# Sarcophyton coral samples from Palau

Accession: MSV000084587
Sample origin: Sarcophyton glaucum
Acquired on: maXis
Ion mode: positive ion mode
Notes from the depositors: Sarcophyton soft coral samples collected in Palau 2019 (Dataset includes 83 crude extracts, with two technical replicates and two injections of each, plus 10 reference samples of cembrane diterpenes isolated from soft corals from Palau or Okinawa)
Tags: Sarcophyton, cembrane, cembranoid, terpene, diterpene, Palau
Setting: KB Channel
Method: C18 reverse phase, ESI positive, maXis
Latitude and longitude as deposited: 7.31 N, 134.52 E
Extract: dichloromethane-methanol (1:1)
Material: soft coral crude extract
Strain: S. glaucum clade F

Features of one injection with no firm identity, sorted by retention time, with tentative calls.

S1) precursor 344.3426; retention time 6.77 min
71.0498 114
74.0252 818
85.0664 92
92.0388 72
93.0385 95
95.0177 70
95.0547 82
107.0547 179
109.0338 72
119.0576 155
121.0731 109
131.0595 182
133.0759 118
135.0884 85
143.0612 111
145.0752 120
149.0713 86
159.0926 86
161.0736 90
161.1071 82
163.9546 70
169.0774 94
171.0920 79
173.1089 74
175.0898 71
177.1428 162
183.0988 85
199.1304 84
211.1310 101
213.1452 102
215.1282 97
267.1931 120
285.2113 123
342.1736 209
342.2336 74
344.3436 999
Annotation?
Small ions: 133.0759 C8H9N2+. No confident formula. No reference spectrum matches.

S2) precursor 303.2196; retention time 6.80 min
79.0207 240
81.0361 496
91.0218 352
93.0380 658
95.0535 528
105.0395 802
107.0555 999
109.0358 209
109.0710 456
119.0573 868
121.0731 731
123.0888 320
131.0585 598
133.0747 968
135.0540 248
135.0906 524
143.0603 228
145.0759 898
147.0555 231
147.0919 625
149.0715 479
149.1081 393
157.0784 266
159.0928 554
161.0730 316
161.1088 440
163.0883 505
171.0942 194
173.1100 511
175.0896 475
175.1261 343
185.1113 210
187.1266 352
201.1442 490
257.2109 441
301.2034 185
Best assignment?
Small ions: 147.0919 C9H11N2+, 145.0759 C9H9N2+, 143.0603 C9H7N2+. No confident formula. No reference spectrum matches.

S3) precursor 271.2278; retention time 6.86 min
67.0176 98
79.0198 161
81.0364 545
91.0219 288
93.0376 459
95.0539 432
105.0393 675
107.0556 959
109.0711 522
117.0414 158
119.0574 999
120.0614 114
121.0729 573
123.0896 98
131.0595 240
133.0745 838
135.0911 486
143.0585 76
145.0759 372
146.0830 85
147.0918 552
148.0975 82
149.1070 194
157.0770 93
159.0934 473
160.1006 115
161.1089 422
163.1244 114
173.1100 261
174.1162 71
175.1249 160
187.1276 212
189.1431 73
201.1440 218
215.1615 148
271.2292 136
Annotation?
Small ions: 67.0176 C4H3O+. No confident formula. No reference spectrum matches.

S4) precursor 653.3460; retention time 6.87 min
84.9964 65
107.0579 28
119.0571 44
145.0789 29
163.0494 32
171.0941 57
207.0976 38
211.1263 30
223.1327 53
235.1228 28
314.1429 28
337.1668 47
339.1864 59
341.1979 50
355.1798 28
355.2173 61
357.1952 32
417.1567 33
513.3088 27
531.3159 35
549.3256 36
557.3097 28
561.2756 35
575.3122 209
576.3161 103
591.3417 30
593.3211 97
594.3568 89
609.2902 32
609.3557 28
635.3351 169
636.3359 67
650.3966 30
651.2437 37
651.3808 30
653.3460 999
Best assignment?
Neutral losses: H2O to 635.3351, CO2 to 609.3557. No confident formula. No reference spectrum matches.

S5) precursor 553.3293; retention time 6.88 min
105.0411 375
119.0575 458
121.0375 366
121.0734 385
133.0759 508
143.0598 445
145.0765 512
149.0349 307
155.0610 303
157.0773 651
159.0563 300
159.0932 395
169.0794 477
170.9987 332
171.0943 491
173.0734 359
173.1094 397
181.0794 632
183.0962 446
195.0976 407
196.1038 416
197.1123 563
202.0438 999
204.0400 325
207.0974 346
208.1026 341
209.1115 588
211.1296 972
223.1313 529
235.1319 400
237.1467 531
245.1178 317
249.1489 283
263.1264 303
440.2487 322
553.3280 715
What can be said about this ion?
Small ions: 145.0765 C9H9N2+, 143.0598 C9H7N2+, 133.0759 C8H9N2+. No confident formula. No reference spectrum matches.

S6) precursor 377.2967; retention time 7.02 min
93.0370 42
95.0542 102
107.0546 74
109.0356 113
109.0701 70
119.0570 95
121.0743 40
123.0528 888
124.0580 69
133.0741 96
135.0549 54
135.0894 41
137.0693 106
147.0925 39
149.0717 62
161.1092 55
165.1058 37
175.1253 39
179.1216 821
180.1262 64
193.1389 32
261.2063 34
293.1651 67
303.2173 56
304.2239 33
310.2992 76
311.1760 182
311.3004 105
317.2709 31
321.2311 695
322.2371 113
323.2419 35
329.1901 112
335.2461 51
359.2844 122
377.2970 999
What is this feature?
Neutral losses: H2O to 359.2844. Small ions: 135.0549 C7H7N2O+. No confident formula. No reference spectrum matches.

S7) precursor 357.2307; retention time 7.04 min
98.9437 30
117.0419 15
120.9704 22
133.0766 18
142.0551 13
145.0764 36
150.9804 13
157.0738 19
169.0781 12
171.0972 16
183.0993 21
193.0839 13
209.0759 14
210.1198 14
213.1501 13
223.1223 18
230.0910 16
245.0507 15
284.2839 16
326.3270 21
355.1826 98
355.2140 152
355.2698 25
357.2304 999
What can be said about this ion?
Small ions: 145.0764 C9H9N2+, 133.0766 C8H9N2+. No confident formula. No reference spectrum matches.

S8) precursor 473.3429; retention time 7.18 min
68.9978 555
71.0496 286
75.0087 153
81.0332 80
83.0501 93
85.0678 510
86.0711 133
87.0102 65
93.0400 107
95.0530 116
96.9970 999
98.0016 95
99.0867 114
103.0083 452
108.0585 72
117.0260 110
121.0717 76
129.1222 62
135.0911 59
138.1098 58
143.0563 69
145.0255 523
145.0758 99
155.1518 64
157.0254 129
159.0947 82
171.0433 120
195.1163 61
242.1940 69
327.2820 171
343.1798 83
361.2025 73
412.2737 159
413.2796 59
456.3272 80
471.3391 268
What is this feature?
Small ions: 145.0758 C9H9N2+, 81.0332 C5H5O+, 71.0496 C4H7O+. No confident formula. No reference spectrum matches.
